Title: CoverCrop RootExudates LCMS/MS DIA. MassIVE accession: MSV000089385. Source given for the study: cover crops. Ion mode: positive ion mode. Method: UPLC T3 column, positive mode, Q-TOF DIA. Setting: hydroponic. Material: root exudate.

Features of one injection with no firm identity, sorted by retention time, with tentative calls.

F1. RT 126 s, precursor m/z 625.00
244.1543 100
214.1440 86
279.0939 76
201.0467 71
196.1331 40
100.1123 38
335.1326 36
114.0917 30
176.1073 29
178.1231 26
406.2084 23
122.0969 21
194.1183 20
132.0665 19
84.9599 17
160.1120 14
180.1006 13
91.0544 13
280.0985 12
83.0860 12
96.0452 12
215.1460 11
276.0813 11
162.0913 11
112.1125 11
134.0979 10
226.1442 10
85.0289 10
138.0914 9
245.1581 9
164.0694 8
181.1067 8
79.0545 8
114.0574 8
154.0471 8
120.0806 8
Likely inorganic or metal-containing ion. A better scan would help confirm this. Estimated probability 0.78.

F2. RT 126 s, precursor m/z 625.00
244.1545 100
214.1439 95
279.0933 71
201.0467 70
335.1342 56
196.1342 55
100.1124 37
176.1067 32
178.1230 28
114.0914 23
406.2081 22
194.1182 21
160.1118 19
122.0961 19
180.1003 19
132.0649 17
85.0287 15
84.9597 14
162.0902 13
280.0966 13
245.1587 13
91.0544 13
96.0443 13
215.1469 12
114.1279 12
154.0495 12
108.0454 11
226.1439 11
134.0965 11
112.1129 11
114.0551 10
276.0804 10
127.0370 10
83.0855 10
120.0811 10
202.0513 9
Likely inorganic or metal-containing ion. A better scan would help confirm this. Estimated probability 0.78.

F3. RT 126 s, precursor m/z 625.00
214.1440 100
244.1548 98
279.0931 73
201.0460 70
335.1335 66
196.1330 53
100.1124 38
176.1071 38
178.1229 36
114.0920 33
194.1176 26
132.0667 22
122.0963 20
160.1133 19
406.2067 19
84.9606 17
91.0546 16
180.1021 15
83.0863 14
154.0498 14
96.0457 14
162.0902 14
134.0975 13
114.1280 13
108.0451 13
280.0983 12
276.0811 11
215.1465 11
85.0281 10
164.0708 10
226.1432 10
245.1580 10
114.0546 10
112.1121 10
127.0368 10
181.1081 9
Likely inorganic or metal-containing ion. A better scan would help confirm this. Estimated probability 0.78.
